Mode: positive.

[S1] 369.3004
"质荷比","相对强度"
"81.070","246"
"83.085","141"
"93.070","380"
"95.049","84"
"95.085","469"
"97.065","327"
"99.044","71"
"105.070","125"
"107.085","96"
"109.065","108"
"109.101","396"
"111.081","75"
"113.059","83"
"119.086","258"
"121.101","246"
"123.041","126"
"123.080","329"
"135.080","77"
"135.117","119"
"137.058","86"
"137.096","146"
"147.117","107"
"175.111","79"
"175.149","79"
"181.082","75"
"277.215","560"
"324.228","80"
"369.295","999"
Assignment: Tentative formulas, best first: C22H41O4+ 0.65. The first would be C22H40O4 as [M+H]+. Under C22H41O4+: main product ions: 175.149 C13H19+, 175.111 C12H15O+, 147.117 C11H15+, 137.096 C9H13O+, 135.117 C10H15+, 135.080 C9H11O+, 123.080 C8H11O+, 121.101 C9H13+, 119.086 C9H11+, 113.059 C6H9O2+, 111.081 C7H11O+, 109.101 C8H13+, 109.065 C7H9O+, 107.085 C8H11+, 105.070 C8H9+, 99.044 C5H7O2+, 97.065 C6H9O+, 95.085 C7H11+, 95.049 C6H7O+, 93.070 C7H9+, 83.085 C6H11+, 81.070 C6H9+. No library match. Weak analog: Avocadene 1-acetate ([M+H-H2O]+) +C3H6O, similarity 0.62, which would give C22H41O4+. It comes off at 851 s.

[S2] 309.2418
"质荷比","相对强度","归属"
"71.086","100","C5H11+"
"79.054","328","C6H7+"
"81.034","370","C5H5O+"
"81.070","412","C6H9+"
"83.049","122","C5H7O+"
"83.086","106","C6H11+"
"91.054","190","C7H7+"
"93.070","393","C7H9+"
"95.049","344","C6H7O+"
"95.086","263","C7H11+"
"97.101","137","C7H13+"
"105.070","212","C8H9+"
"107.086","300","C8H11+"
"109.065","105","C7H9O+"
"109.101","228","C8H13+"
"119.086","172","C9H11+"
"121.101","168","C9H13+"
"125.096","164","C8H13O+"
"133.101","243","C10H13+"
"135.117","101","C10H15+"
"147.117","204","C11H15+"
"151.112","520","C10H15O+"
"161.133","142","C12H17+"
"165.128","135","C11H17O+"
"179.143","95","C12H19O+"
"231.211","106","C17H27+ (C2H6O3 lost)"
"259.206","108","C18H27O+ (CH6O2 lost)"
"277.216","999","C18H29O2+ (CH4O lost)"
Assignment: Probably FA 18:3;O methyl ester, C19H32O3, as [M+H]+. Estimated probability 0.75. It comes off at 811 s.

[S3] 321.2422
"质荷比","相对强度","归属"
"79.054","444","C6H7+"
"81.070","429","C6H9+"
"91.054","320","C7H7+"
"93.070","427","C7H9+"
"95.049","234","C6H7O+"
"95.086","347","C7H11+"
"97.065","413","C6H9O+"
"97.101","250","C7H13+"
"105.070","361","C8H9+"
"107.049","224","C7H7O+"
"107.086","570","C8H11+"
"109.101","218","C8H13+"
"119.086","306","C9H11+"
"121.101","182","C9H13+"
"123.080","202","C8H11O+"
"125.096","525","C8H13O+"
"131.086","201","C10H11+"
"133.101","323","C10H13+"
"135.080","190","C9H11O+"
"137.096","161","C9H13O+"
"145.101","209","C11H13+"
"147.117","160","C11H15+"
"149.096","464","C10H13O+"
"151.112","224","C10H15O+"
"177.127","158","C12H17O+"
"257.190","193","C18H25O+ (C2H8O2 lost)"
"275.200","999","C18H27O2+ (C2H6O lost)"
"321.242","271","C20H33O3+ (precursor)"
Assignment: Tentatively the lipid FA 18:4;O ethyl ester (C20H32O3, [M+H]+). Estimated probability 0.69. It comes off at 811 s.

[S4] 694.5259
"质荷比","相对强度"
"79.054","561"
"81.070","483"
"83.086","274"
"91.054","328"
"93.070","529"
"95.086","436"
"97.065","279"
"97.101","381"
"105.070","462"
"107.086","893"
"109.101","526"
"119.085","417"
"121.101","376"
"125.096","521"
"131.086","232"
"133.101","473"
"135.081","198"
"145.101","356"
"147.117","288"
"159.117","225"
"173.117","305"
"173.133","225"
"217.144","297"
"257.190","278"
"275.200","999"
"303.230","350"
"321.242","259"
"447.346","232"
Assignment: Tentative formulas, best first: C40H72NO8+ 0.82. The first would be C40H71NO8 as [M+H]+. Under C40H72NO8+: fragments: 447.346 C28H47O4+, 321.242 C20H33O3+, 275.200 C18H27O2+, 257.190 C18H25O+, 217.144 C11H21O4+, 173.133 C13H17+, 173.117 C9H17O3+, 159.117 C12H15+, 147.117 C11H15+, 145.101 C11H13+, 135.081 C9H11O+, 133.101 C10H13+, 131.086 C10H11+, 125.096 C8H13O+, 121.101 C9H13+, 119.085 C9H11+, 109.101 C8H13+, 107.086 C8H11+, 105.070 C8H9+, 97.101 C7H13+, 97.065 C6H9O+, 95.086 C7H11+, 93.070 C7H9+, 91.054 C7H7+, 83.086 C6H11+, 81.070 C6H9+, 79.054 C6H7+. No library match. It comes off at 853 s.

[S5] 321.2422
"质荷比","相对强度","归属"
"79.054","240","C6H7+"
"81.070","283","C6H9+"
"91.054","210","C7H7+"
"93.070","217","C7H9+"
"95.049","125","C6H7O+"
"95.086","249","C7H11+"
"97.065","139","C6H9O+"
"97.101","126","C7H13+"
"105.070","268","C8H9+"
"107.086","330","C8H11+"
"109.065","141","C7H9O+"
"109.101","139","C8H13+"
"117.070","107","C9H9+"
"119.086","206","C9H11+"
"121.065","96","C8H9O+"
"121.101","138","C9H13+"
"125.096","110","C8H13O+"
"131.086","172","C10H11+"
"133.101","196","C10H13+"
"145.101","180","C11H13+"
"147.117","157","C11H15+"
"149.096","136","C10H13O+"
"151.112","257","C10H15O+"
"159.117","140","C12H15+"
"163.112","152","C11H15O+"
"257.190","196","C18H25O+ (C2H8O2 lost)"
"275.200","999","C18H27O2+ (C2H6O lost)"
"321.242","421","C20H33O3+ (precursor)"
Assignment: Tentatively the lipid FA 18:4;O ethyl ester (C20H32O3, [M+H]+). Estimated probability 0.69. It comes off at 793 s.

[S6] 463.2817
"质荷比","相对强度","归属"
"79.054","67","C6H7+"
"81.070","255","C6H9+"
"83.086","103","C6H11+"
"91.054","28",""
"93.070","73","C7H9+"
"95.086","257","C7H11+"
"97.065","39",""
"97.101","63","C7H13+"
"98.984","331","H4O4P+"
"105.070","48","C8H9+"
"107.085","61","C8H11+"
"109.101","135","C8H13+"
"119.086","61","C9H11+"
"121.101","74","C9H13+"
"123.080","25",""
"123.117","60","C9H15+"
"127.015","161","C2H8O4P+"
"133.101","53","C10H13+"
"135.117","34",""
"147.117","41","C11H15+"
"155.010","123","C3H8O5P+"
"161.132","29",""
"183.042","218","C5H12O5P+"
"201.052","53","C5H14O6P+"
"245.226","33",""
"263.237","49","C18H31O+"
"337.274","999","C21H37O3+"
"447.347","59",""
Assignment: [M+H]+ of C23H43O7P; a weak lead is CCCCCC=CCC=CCCCCCCCC(=O)OCC(O)COP(=O)(O)OCC or something close to it. Estimated probability 0.52. It comes off at 853 s.
Chance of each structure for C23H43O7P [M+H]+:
- 0.42 CCCCCC=CCC=CCCCCCCCC(=O)OCC(O)COP(=O)(O)OCC
- 0.03 CCCCCC=CCC=CCCCCCCCC(=O)OC(CO)COP(=O)(O)OCC (in silico)
- 0.55 not listed

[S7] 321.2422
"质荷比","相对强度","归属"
"79.054","403","C6H7+"
"81.070","467","C6H9+"
"83.086","180","C6H11+"
"91.054","319","C7H7+"
"93.070","385","C7H9+"
"95.049","242","C6H7O+"
"95.086","408","C7H11+"
"97.065","234","C6H9O+"
"97.101","233","C7H13+"
"105.070","322","C8H9+"
"107.049","141","C7H7O+"
"107.086","600","C8H11+"
"109.101","278","C8H13+"
"119.085","338","C9H11+"
"121.101","283","C9H13+"
"123.081","144","C8H11O+"
"125.096","262","C8H13O+"
"131.086","213","C10H11+"
"133.101","288","C10H13+"
"135.081","188","C9H11O+"
"145.101","221","C11H13+"
"147.117","211","C11H15+"
"149.096","258","C10H13O+"
"151.112","350","C10H15O+"
"159.117","184","C12H15+"
"163.112","149","C11H15O+"
"257.190","158","C18H25O+ (C2H8O2 lost)"
"275.200","999","C18H27O2+ (C2H6O lost)"
Assignment: Tentatively the lipid FA 18:4;O ethyl ester (C20H32O3, [M+H]+). Estimated probability 0.69. It comes off at 839 s.

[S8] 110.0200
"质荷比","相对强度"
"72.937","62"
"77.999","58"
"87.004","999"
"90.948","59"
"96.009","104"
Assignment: Probably not a sample metabolite as such: magnesium adduct ion, MgC2H4N3O+. Estimated probability 0.92. It comes off at 848 s.

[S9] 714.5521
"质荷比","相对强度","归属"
"79.054","62","C6H7+"
"81.070","67","C6H9+"
"82.065","40",""
"83.086","31",""
"91.054","52","C7H7+"
"93.070","61","C7H9+"
"94.065","105","C6H8N+"
"95.073","41",""
"95.085","60","C7H11+"
"96.081","44","C6H10N+"
"97.101","23",""
"105.070","36",""
"107.085","42","C8H11+"
"109.101","28",""
"119.086","51","C9H11+"
"121.101","56","C9H13+"
"133.101","33",""
"135.117","30",""
"233.226","25",""
"245.226","49","C18H29+"
"250.253","81","C17H32N+"
"262.253","999","C18H32N+"
"272.258","46","C16H34NO2+"
"280.263","72","C18H34NO+"
"504.478","35",""
"516.477","174","C34H62NO2+"
"518.493","38",""
"534.488","96","C34H64NO3+"
Assignment: Tentatively the lipid HexCer 34:2;O3 (C40H75NO9, [M+H]+). Estimated probability 0.62. It comes off at 797 s.

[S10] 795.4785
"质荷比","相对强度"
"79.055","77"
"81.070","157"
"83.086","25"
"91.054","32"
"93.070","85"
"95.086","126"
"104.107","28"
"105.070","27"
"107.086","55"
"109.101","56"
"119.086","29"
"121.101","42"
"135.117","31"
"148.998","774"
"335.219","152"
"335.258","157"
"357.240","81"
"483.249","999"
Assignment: Low-mass fragments fit 109.101 C8H13+, 107.086 C8H11+, 95.086 C7H11+, 93.070 C7H9+, 81.070 C6H9+, 79.055 C6H7+. Formula: undetermined. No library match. It comes off at 828 s.

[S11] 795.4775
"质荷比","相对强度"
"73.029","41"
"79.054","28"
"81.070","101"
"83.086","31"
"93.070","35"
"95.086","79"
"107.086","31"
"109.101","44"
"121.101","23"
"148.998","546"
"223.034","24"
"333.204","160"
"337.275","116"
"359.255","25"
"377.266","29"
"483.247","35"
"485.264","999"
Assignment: Low-mass fragments fit 95.086 C7H11+, 81.070 C6H9+. Formula: undetermined. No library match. It comes off at 845 s.

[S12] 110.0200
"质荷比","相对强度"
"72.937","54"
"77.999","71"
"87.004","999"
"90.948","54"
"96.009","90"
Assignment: Probably not a sample metabolite as such: magnesium adduct ion, MgC2H4N3O+. Estimated probability 0.92. It comes off at 830 s.

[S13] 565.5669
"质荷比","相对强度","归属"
"81.070","26",""
"95.085","33",""
"107.086","20",""
"109.102","25",""
"281.295","271","C18H37N2+"
"282.279","999","C18H36NO+"
"299.305","146","C18H39N2O+"
"309.326","262","C20H41N2+"
"310.310","874","C20H40NO+"
"327.337","182","C20H43N2O+"
"565.567","91","C36H73N2O2+ (precursor)"
Assignment: [M+H]+ of C36H72N2O2; probably N-[2-(hexadecanoylamino)ethyl]octadecanamide, CCCCCCCCCCCCCCCCCC(=O)NCCNC(=O)CCCCCCCCCCCCCCC or a near isomer. Estimated probability 0.73. It comes off at 850 s.
Chance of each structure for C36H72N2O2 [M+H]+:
- 0.73 N-[2-(hexadecanoylamino)ethyl]octadecanamide, CCCCCCCCCCCCCCCCCC(=O)NCCNC(=O)CCCCCCCCCCCCCCC
- 0.27 not listed

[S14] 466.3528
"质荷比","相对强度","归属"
"79.055","48","C6H7+"
"81.070","98","C6H9+"
"83.086","43","C6H11+"
"85.101","38","C6H13+"
"91.054","43","C7H7+"
"93.070","74","C7H9+"
"95.049","44","C6H7O+"
"95.086","83","C7H11+"
"97.065","26","C6H9O+"
"97.101","79","C7H13+"
"105.070","49","C8H9+"
"107.085","75","C8H11+"
"109.101","129","C8H13+"
"119.086","41","C9H11+"
"121.101","31","C9H13+"
"125.096","43","C8H13O+"
"133.101","32","C10H13+"
"135.117","29","C10H15+"
"137.096","43","C9H13O+"
"151.112","33","C10H15O+"
"154.123","170","C9H16NO+"
"165.128","42","C11H17O+"
"172.133","111","C9H18NO2+"
"277.216","71","C18H29O2+"
"294.242","76","C18H32NO2+"
"295.227","45","C18H31O3+"
"448.348","53",""
"466.353","999","C27H48NO5+ (precursor)"
Assignment: Tentative composition C27H48NO5+. Estimated probability 0.50. It comes off at 789 s.

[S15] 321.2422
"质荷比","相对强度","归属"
"79.054","350","C6H7+"
"81.070","570","C6H9+"
"83.086","144","C6H11+"
"91.054","265","C7H7+"
"93.070","438","C7H9+"
"95.049","220","C6H7O+"
"95.086","504","C7H11+"
"97.065","227","C6H9O+"
"97.101","175","C7H13+"
"105.070","312","C8H9+"
"107.049","144","C7H7O+"
"107.086","547","C8H11+"
"109.101","303","C8H13+"
"119.085","270","C9H11+"
"121.101","341","C9H13+"
"125.096","178","C8H13O+"
"131.086","201","C10H11+"
"133.101","248","C10H13+"
"135.081","179","C9H11O+"
"135.117","143","C10H15+"
"145.101","157","C11H13+"
"147.117","179","C11H15+"
"149.096","246","C10H13O+"
"151.112","367","C10H15O+"
"159.117","181","C12H15+"
"257.190","158","C18H25O+ (C2H8O2 lost)"
"275.200","999","C18H27O2+ (C2H6O lost)"
"321.244","437","C20H33O3+ (precursor)"
Assignment: Tentatively the lipid FA 18:4;O ethyl ester (C20H32O3, [M+H]+). Estimated probability 0.69. It comes off at 829 s.

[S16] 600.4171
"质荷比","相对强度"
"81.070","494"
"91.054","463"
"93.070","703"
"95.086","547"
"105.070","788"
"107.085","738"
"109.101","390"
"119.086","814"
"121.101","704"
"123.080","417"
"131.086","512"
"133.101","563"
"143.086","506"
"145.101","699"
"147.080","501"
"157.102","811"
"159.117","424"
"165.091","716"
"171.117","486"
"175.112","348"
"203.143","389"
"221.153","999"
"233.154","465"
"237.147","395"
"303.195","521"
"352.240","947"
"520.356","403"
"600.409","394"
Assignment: Low-mass fragments fit 171.117 C13H15+, 159.117 C12H15+, 157.102 C12H13+, 145.101 C11H13+, 143.086 C11H11+, 133.101 C10H13+, 131.086 C10H11+, 123.080 C8H11O+, 121.101 C9H13+, 119.086 C9H11+, 109.101 C8H13+, 107.085 C8H11+, 105.070 C8H9+, 95.086 C7H11+, 93.070 C7H9+, 91.054 C7H7+, 81.070 C6H9+. Often a marker: 91.054 (benzyl or tropylium); isomers are possible. Tentative formulas, best first: C36H59NO4P+ 0.24. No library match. It comes off at 839 s.

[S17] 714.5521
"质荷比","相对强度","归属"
"79.054","55","C6H7+"
"81.070","66","C6H9+"
"82.065","37",""
"83.086","30",""
"91.054","45","C7H7+"
"93.070","64","C7H9+"
"94.065","100","C6H8N+"
"95.073","40",""
"95.086","57","C7H11+"
"96.081","38",""
"97.101","23",""
"105.070","32",""
"107.086","41","C8H11+"
"109.101","33",""
"119.086","50","C9H11+"
"121.101","55","C9H13+"
"133.101","35",""
"135.117","34",""
"233.226","30",""
"245.226","45","C18H29+"
"250.253","69","C17H32N+"
"262.253","999","C18H32N+"
"272.258","38",""
"280.263","64","C18H34NO+"
"504.478","35",""
"516.478","182","C34H62NO2+"
"518.494","33",""
"534.489","88","C34H64NO3+"
Assignment: Tentatively the lipid HexCer 34:2;O3 (C40H75NO9, [M+H]+). Estimated probability 0.62. It comes off at 806 s.

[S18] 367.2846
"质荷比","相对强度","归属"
"79.054","398","C6H7+"
"81.034","466","C5H5O+"
"81.070","540","C6H9+"
"83.086","221","C6H11+"
"85.065","189","C5H9O+"
"91.054","339","C7H7+"
"93.070","508","C7H9+"
"95.049","470","C6H7O+"
"95.086","631","C7H11+"
"97.101","294","C7H13+"
"105.070","339","C8H9+"
"107.085","462","C8H11+"
"109.065","193","C7H9O+"
"109.101","893","C8H13+"
"111.080","228","C7H11O+"
"119.086","463","C9H11+"
"121.101","284","C9H13+"
"123.081","342","C8H11O+"
"125.096","287","C8H13O+"
"131.086","260","C10H11+"
"133.101","252","C10H13+"
"137.096","738","C9H13O+"
"145.101","249","C11H13+"
"149.096","257","C10H13O+"
"163.112","218","C11H15O+"
"173.118","209","C9H17O3+"
"275.200","999",""
"321.242","643","C20H33O3+ (C2H6O lost)"
Assignment: C22H39O4+; most likely C22H38O4 as [M+H]+. No structure assigned. Estimated probability 0.75. It comes off at 834 s.

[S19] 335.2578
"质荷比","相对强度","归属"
"79.054","426","C6H7+"
"81.070","825","C6H9+"
"83.086","110","C6H11+"
"91.054","210","C7H7+"
"93.070","513","C7H9+"
"95.086","716","C7H11+"
"97.065","52","C6H9O+"
"97.101","61","C7H13+"
"105.070","173","C8H9+"
"107.086","295","C8H11+"
"109.065","66","C7H9O+"
"109.101","320","C8H13+"
"119.086","207","C9H11+"
"121.101","265","C9H13+"
"123.080","89","C8H11O+"
"123.117","132","C9H15+"
"131.086","117","C10H11+"
"133.101","141","C10H13+"
"135.117","184","C10H15+"
"145.101","119","C11H13+"
"147.116","91","C11H15+"
"149.132","107","C11H17+"
"159.117","79","C12H15+"
"163.112","47","C11H15O+"
"163.148","52","C12H19+"
"173.133","62","C13H17+"
"261.222","75","C18H29O+ (C3H6O2 lost)"
"335.258","999","C21H35O3+ (precursor)"
Assignment: Tentatively the lipid MG 18:3 (C21H36O4, [M+H-H2O]+). Estimated probability 0.69. It comes off at 849 s.

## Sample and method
Source: Solanum lycopersicum
Mass spectrometer: Q Exactive
Study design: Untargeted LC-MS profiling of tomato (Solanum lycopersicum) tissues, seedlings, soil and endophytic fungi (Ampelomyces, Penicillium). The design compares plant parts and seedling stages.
Material: Seedling
Extract: methanol-water (1:1)
Method: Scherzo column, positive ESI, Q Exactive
Time: 1 days post planting
Study: Tomato Endophyte Positive Mode
